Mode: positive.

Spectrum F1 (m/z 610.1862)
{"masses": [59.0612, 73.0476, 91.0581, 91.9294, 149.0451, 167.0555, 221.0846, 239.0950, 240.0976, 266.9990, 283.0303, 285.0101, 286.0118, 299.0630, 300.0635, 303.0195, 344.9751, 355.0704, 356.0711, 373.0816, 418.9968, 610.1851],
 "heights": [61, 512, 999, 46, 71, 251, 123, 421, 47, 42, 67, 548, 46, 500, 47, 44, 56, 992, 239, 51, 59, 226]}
Likely siloxane background ion. Estimated probability 0.95. RT 820 s.

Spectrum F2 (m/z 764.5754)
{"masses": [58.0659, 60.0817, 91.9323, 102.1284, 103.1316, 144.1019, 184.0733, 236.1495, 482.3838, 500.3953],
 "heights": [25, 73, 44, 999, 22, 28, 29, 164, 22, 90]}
By mass alone: 102.1284 C6H16N+, 60.0817 C3H10N+. Formula: undetermined. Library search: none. RT 827 s.

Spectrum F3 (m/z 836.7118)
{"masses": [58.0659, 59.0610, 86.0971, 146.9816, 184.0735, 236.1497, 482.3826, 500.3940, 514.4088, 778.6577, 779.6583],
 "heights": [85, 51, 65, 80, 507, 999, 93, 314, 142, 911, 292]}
By mass alone: 86.0971 C5H12N+, 59.0610 C2H7N2+, 58.0659 C3H8N+. Formula: undetermined. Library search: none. RT 829 s.

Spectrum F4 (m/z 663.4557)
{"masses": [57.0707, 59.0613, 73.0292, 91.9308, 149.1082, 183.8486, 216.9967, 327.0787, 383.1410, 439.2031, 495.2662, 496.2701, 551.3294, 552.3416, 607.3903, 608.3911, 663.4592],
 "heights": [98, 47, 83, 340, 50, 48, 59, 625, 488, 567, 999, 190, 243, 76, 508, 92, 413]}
Main product ions: 551.3294 C34H48O4P+, 495.2662 C30H40O4P+, 383.1410 C22H24O4P+, 327.0787 C18H16O4P+, 57.0707 C4H9+. [M+H]+ of C42H63O4P; probably Tris(2,4-di-tert-butylphenyl)phosphate, CC(C)(C)c1ccc(OP(=O)(Oc2ccc(C(C)(C)C)cc2C(C)(C)C)Oc2ccc(C(C)(C)C)cc2C(C)(C)C)c(C(C)(C)C)c1 or a near isomer. Class: Organic phosphoric acids and derivatives. Estimated probability 0.77. RT 830 s.
Structure candidates for C42H63O4P [M+H]+, most likely first: Tris(2,4-di-tert-butylphenyl)phosphate, CC(C)(C)c1ccc(OP(=O)(Oc2ccc(C(C)(C)C)cc2C(C)(C)C)Oc2ccc(C(C)(C)C)cc2C(C)(C)C)c(C(C)(C)C)c1, p=42%; tris(3,5-ditert-butylphenyl) phosphate, CC(C)(C)c1cc(OP(=O)(Oc2cc(C(C)(C)C)cc(C(C)(C)C)c2)Oc2cc(C(C)(C)C)cc(C(C)(C)C)c2)cc(C(C)(C)C)c1, p=5%; tris[2-(2,4,4-trimethylpentan-2-yl)phenyl] phosphate, CC(C)(C)CC(C)(C)c1ccccc1OP(=O)(Oc1ccccc1C(C)(C)CC(C)(C)C)Oc1ccccc1C(C)(C)CC(C)(C)C, p=5%; none of these, p=48%

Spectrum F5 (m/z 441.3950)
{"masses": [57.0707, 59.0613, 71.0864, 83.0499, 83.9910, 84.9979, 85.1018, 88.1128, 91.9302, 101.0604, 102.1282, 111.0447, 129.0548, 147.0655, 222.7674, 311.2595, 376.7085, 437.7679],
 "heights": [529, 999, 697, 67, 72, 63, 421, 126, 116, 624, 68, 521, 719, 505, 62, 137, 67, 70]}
Assigned ions: 147.0655 C6H11O4+, 129.0548 C6H9O3+, 111.0447 C6H7O2+, 101.0604 C5H9O2+, 71.0864 C5H11+, 57.0707 C4H9+. C27H53O4+; most likely C27H52O4 as [M+H]+. No structure assigned. Class: Fatty Acyls. Estimated probability 0.90. RT 831 s.
Structure candidates for C27H52O4 [M+H]+, most likely first: CCCCCCCCCCCCCOC(=O)CCCCC(=O)OCCCCCCCC (in silico), p=14%; none of these, p=86%

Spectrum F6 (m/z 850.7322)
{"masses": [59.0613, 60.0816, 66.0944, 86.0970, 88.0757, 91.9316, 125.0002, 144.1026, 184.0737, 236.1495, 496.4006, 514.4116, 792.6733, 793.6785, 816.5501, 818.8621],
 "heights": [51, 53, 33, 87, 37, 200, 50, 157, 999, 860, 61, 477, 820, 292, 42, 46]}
By mass alone: 86.0970 C5H12N+, 60.0816 C3H10N+, 59.0613 C2H7N2+. Formula: undetermined. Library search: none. RT 833 s.

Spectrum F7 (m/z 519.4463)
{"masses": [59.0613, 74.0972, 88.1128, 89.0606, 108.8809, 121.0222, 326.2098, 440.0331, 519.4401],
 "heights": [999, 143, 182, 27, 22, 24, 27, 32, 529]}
By mass alone: 88.1128 C5H14N+, 74.0972 C4H12N+, 59.0613 C2H7N2+. Formula: undetermined. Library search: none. RT 833 s.

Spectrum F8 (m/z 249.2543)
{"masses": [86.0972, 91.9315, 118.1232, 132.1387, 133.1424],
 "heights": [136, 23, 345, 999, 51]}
By mass alone: 132.1387 C7H18NO+, 118.1232 C6H16NO+. Formula: undetermined. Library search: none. RT 833 s.

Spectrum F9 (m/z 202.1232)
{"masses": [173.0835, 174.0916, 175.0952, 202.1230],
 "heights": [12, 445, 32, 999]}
Neutral losses: C2H4 to 174.0916. [M+H]+ of C13H15NO; best candidate, uncertain: 6-ethoxy-2,4-dimethylquinoline, CCOc1ccc2nc(C)cc(C)c2c1. Estimated probability 0.66. RT 836 s.
Structure candidates for C13H15NO [M+H]+, most likely first: 6-ethoxy-2,4-dimethylquinoline, CCOc1ccc2nc(C)cc(C)c2c1, p=66%; none of these, p=34%

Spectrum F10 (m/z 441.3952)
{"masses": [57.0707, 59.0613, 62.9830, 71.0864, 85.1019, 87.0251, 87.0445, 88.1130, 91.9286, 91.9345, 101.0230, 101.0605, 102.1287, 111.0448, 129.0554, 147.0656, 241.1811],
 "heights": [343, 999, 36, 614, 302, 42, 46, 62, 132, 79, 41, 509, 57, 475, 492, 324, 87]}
C27H53O4+; most likely C27H52O4 as [M+H]+. No structure assigned. Class: Fatty Acyls. Estimated probability 0.90. RT 841 s.
Structure candidates for C27H52O4 [M+H]+, most likely first: CCCCCCCCCCCCCOC(=O)CCCCC(=O)OCCCCCCCC (in silico), p=14%; none of these, p=86%

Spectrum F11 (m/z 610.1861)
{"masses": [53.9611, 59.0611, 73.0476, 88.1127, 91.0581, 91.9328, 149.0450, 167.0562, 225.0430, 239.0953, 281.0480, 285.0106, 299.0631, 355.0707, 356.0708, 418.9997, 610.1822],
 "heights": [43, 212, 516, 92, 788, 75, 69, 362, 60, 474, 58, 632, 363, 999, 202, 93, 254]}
Likely siloxane background ion. Estimated probability 0.95. RT 841 s.

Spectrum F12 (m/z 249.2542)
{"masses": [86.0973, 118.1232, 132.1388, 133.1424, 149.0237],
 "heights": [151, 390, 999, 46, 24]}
By mass alone: 132.1388 C7H18NO+, 118.1232 C6H16NO+. Formula: undetermined. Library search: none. RT 843 s.

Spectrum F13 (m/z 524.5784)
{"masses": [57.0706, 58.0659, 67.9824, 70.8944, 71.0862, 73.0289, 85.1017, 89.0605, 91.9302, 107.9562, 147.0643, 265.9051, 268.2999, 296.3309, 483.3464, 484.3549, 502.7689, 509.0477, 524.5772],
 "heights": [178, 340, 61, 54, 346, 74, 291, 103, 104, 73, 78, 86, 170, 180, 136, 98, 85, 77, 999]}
Tentative composition C35H74NO+. Estimated probability 0.72. RT 845 s.

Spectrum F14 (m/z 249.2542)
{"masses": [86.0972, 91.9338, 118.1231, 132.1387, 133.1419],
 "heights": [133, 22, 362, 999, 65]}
By mass alone: 132.1387 C7H18NO+, 118.1231 C6H16NO+. Formula: undetermined. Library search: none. RT 852 s.

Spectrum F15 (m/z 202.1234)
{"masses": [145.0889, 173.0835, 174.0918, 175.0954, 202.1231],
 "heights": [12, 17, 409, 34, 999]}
Neutral losses: C2H4 to 174.0918. [M+H]+ of C13H15NO; best candidate, uncertain: 6-ethoxy-2,4-dimethylquinoline, CCOc1ccc2nc(C)cc(C)c2c1. Class: Quinolines and derivatives. Estimated probability 0.67. RT 855 s.
Structure candidates for C13H15NO [M+H]+, most likely first: 6-ethoxy-2,4-dimethylquinoline, CCOc1ccc2nc(C)cc(C)c2c1, p=67%; none of these, p=33%

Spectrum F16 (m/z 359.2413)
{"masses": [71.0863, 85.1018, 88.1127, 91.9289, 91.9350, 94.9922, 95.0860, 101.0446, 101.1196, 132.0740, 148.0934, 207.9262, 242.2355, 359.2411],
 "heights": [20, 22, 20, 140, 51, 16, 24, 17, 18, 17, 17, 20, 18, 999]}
Ion formula C17H36NaO6+; adduct and structure open. This ion alone may not settle the call. RT 858 s.

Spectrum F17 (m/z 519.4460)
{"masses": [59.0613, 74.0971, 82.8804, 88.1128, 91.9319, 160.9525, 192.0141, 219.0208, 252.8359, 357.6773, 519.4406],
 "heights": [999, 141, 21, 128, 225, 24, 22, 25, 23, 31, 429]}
By mass alone: 88.1128 C5H14N+, 74.0971 C4H12N+, 59.0613 C2H7N2+. Formula: undetermined. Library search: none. RT 859 s.

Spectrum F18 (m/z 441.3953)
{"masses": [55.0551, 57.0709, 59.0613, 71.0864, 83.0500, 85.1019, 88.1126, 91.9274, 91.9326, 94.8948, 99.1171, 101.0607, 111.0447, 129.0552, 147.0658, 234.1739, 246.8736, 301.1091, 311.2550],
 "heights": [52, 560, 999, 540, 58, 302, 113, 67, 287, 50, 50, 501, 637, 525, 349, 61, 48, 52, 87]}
Main product ions: 111.0447 C6H7O2+, 57.0709 C4H9+. C27H53O4+; most likely C27H52O4 as [M+H]+. No structure assigned. Class: Fatty Acyls. Estimated probability 0.89. RT 860 s.
Structure candidates for C27H52O4 [M+H]+, most likely first: CCCCCCCCCCCCCOC(=O)CCCCC(=O)OCCCCCCCC (in silico), p=14%; none of these, p=86%

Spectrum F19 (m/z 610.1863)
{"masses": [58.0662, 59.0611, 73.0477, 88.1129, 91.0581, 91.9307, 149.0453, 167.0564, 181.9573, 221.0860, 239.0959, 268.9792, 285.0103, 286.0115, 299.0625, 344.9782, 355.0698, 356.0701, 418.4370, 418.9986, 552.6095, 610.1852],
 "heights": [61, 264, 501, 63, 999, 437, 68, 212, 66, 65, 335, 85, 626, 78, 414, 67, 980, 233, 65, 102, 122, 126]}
Likely siloxane background ion. Estimated probability 0.95. RT 860 s.

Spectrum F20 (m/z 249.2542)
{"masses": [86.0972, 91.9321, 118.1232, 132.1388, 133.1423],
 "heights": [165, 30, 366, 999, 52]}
By mass alone: 132.1388 C7H18NO+, 118.1232 C6H16NO+. Formula: undetermined. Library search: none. RT 862 s.

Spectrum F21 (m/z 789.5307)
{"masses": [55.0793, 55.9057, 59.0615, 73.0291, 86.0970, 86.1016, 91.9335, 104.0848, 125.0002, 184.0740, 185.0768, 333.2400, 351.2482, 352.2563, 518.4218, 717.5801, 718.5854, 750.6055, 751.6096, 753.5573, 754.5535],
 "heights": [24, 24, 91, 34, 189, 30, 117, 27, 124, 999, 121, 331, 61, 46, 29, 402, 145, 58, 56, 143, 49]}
Neutral losses: HCl to 753.5573. By mass alone: 86.0970 C5H12N+, 59.0615 C2H7N2+. Formula: undetermined. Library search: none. RT 872 s.

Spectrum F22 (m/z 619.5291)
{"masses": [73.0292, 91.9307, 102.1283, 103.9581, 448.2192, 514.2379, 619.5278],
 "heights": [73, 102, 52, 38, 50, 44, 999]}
Ion formula C37H72NaO5+; adduct and structure open. This ion alone may not settle the call. RT 880 s.

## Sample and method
Organism or sample type: Homo sapiens
Instrument: Q-Exactive
Preparation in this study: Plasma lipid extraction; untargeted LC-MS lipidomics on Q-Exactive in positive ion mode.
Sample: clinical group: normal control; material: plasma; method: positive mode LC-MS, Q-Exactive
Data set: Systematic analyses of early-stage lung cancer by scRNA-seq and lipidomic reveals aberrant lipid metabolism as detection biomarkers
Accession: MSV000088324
